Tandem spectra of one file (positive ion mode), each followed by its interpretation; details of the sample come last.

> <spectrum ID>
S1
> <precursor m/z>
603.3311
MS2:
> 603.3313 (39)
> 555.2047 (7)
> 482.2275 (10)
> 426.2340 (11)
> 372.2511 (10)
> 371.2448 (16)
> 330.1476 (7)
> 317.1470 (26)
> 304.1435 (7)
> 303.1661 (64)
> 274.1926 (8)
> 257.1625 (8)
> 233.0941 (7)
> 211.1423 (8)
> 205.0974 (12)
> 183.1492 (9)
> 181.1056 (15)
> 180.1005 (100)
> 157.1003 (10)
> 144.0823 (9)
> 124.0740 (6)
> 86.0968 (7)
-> By mass alone: 157.1003 C12H13+, 86.0968 C5H12N+. Eluted at 259 s.

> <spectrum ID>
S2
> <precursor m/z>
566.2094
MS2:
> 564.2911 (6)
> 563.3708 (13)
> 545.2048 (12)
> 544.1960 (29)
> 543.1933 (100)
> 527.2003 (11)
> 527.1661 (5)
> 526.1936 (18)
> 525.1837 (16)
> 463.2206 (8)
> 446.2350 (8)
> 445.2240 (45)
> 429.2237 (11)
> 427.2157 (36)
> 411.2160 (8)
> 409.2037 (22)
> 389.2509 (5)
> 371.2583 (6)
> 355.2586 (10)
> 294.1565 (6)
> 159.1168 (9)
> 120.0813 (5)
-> By mass alone: 159.1168 C12H15+, 120.0813 C8H10N+. Eluted at 270 s.

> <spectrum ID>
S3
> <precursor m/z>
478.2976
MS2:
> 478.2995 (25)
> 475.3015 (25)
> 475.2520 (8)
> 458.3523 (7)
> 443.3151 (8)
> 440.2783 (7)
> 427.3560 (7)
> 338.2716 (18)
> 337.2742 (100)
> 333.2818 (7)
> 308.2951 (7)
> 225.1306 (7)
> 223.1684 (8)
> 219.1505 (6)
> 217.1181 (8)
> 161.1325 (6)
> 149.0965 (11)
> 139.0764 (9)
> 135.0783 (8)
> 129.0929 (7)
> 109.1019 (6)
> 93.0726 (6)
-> By mass alone: 161.1325 C12H17+, 149.0965 C10H13O+, 109.1019 C8H13+. Eluted at 419 s.

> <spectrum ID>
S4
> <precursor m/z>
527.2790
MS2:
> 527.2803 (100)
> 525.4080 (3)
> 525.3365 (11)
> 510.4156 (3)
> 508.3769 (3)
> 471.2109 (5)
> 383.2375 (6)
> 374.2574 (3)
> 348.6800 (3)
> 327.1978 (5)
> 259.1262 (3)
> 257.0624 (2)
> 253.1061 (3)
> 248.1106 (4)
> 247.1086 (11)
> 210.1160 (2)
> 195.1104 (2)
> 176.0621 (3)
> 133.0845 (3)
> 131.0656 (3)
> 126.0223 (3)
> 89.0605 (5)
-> Tentative composition C23H39N6O8+. The call may need more than this one scan. Eluted at 542 s.
Fragment ions: 527.2803 C23H39N6O8+ precursor; 257.0624 C7H9N6O5+; 247.1086 C13H15N2O3+; 210.1160 C14H14N2+•; 176.0621 C14H8+•; 133.0845 C6H13O3+; 89.0605 C4H9O2+

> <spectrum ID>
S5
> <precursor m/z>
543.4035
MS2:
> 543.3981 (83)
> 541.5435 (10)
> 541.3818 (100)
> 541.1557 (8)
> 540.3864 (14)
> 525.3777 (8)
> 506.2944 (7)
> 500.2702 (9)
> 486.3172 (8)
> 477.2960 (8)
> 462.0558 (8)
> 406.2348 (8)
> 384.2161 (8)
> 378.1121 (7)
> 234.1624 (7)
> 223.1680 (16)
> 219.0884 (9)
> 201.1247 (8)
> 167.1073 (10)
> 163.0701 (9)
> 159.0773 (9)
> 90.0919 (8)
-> By mass alone: 167.1073 C10H15O2+, 90.0919 C4H12NO+. Eluted at 662 s.

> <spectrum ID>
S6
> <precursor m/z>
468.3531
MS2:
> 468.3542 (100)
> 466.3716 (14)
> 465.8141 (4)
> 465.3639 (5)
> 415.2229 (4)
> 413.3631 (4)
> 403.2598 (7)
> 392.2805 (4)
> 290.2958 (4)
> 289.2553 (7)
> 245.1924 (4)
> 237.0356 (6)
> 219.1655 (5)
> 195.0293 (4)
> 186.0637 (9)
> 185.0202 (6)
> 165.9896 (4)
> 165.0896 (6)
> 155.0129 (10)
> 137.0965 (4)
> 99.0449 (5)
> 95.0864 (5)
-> By mass alone: 137.0965 C9H13O+, 99.0449 C5H7O2+, 95.0864 C7H11+. Eluted at 664 s.

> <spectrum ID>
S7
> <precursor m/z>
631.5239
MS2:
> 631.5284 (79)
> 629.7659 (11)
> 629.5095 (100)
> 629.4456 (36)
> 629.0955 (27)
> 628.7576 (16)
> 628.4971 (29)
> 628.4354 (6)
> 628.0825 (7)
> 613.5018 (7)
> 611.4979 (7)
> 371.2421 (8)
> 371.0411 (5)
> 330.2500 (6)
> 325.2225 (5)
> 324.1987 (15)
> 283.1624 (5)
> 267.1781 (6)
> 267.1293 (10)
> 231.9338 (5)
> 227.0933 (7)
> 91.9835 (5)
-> Tentative composition C40H71O5+. This scan alone may not settle the call. Eluted at 809 s.

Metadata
Species: Mus musculus
Mass spectrometer: maXis
Preparation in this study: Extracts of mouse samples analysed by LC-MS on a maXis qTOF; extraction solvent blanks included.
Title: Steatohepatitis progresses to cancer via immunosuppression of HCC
Tags: HCC, NAFLD, NASH
